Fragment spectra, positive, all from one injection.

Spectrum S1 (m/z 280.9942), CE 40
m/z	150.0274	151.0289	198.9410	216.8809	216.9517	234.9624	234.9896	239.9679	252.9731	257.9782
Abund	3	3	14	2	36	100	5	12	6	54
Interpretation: Likely inorganic or metal-containing ion. Retention time: 15.8 min.

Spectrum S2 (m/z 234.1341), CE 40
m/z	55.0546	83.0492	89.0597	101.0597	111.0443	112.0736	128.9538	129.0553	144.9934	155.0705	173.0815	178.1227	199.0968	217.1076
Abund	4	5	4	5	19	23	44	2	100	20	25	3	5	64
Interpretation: Ion formula C10H20NO5+; adduct and structure open. The spectrum may be mixed. Retention time: 15.9 min.

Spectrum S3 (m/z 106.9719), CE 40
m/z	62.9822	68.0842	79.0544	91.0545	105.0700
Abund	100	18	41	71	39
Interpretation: Neutral losses: CO2 to 62.9822. The spectrum may be mixed. Retention time: 15.9 min.

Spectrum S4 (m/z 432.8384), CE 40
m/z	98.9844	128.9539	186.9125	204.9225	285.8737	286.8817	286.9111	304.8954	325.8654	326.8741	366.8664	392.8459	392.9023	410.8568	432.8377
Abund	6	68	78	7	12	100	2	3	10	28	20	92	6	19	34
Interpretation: Likely inorganic or metal-containing ion. Retention time: 15.9 min.

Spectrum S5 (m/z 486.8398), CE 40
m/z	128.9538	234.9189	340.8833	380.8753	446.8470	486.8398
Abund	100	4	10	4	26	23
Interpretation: Likely inorganic or metal-containing ion. Retention time: 15.9 min.

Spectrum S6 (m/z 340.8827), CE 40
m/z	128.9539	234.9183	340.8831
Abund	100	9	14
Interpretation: Likely inorganic or metal-containing ion. Retention time: 15.9 min.

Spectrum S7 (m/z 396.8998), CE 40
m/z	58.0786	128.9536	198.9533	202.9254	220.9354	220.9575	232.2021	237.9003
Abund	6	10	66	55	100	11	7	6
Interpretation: Likely inorganic or metal-containing ion. Retention time: 15.9 min.

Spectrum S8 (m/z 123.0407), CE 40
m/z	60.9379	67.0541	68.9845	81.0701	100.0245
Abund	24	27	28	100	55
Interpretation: Small ions: 67.0541 C5H7+. Retention time: 15.9 min.

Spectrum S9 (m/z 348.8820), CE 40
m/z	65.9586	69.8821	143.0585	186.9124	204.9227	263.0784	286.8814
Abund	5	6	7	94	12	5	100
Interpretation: Likely inorganic or metal-containing ion. Retention time: 15.9 min.

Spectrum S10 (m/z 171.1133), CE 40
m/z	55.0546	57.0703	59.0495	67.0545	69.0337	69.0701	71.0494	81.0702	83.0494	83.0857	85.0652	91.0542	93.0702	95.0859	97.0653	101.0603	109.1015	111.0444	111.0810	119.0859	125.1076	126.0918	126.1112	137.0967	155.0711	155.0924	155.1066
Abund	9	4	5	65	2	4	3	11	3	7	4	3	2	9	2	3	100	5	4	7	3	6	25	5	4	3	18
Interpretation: Ion formula C8H15N2O2+; adduct and structure open. Retention time: 15.9 min.

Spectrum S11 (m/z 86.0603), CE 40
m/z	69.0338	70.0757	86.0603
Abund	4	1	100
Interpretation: Ion formula C4H8NO+; adduct and structure open. A better scan would help confirm this. Retention time: 15.9 min.
Peaks: m/z 69.0338 C4H5O+ (loss of NH3) | m/z 86.0603 C4H8NO+ (precursor)

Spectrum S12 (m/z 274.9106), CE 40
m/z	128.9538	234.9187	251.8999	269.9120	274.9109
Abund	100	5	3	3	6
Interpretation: Likely inorganic or metal-containing ion. Retention time: 15.8 min.

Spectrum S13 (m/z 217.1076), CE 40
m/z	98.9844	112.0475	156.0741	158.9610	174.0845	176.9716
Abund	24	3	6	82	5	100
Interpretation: Ion formula C10H17O5+; adduct and structure open. Another ion of the same compound would help confirm this. Much of the strong signal is not assigned to this ion. Retention time: 15.8 min.

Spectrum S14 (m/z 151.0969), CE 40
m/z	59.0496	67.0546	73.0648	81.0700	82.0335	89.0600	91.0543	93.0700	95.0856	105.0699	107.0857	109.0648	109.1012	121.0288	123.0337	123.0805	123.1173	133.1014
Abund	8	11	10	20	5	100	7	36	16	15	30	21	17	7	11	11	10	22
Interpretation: Ion C6H15O4+, likely [M+H]+ of C6H14O4; structure open. Retention time: 15.8 min.

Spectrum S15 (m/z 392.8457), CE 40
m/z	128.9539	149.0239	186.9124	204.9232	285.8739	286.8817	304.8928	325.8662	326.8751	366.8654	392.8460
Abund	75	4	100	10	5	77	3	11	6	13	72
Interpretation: Likely inorganic or metal-containing ion. Retention time: 15.8 min.

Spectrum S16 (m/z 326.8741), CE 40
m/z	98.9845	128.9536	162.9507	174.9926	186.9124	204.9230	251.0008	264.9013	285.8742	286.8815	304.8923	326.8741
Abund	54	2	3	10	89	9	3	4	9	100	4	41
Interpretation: Likely inorganic or metal-containing ion. Retention time: 15.8 min.

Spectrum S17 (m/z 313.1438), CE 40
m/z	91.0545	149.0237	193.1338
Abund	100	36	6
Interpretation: Likely Benzyl butyl phthalate, CCCCOC(=O)c1ccccc1C(=O)OCc1ccccc1 or a close isomer (C19H20O4, [M+H]+). Class: Benzene and substituted derivatives. Retention time: 15.9 min.
Peaks: m/z 91.0545 C7H7+ | m/z 149.0237 C8H5O3+ (loss of C11H16O)
Possible structures for C19H20O4 [M+H]+ (probability): Benzyl butyl phthalate, CCCCOC(=O)c1ccccc1C(=O)OCc1ccccc1 0.86 | none of these 0.14

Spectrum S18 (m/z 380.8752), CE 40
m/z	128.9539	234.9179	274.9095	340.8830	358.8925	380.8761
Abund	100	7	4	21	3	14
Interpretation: Likely inorganic or metal-containing ion. Retention time: 15.9 min.

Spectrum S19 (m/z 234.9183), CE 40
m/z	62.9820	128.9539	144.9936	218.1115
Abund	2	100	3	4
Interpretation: Likely inorganic or metal-containing ion. The spectrum may be mixed. Retention time: 15.8 min.

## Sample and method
Mass spectrometer: Thermo Q Exactive HF-X Orbitrap
Study design: Mice were infected intraperitoneally with Escherichia coli and serum was collected 48 hours later to study changes in microbial metabolites. Infected mice are compared with uninfected controls by non-targeted metabolomics.
Preparation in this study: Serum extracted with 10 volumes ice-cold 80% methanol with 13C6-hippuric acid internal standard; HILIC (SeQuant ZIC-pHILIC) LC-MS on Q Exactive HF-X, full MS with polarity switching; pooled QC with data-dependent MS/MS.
Run type: pooled QC
Method: positive ion data-dependent MS/MS
Sample metadata: material: Blood (serum); chromatography: HILIC; SeQuant ZIC- pHILIC (150 x 2.1mm,5um)
Title: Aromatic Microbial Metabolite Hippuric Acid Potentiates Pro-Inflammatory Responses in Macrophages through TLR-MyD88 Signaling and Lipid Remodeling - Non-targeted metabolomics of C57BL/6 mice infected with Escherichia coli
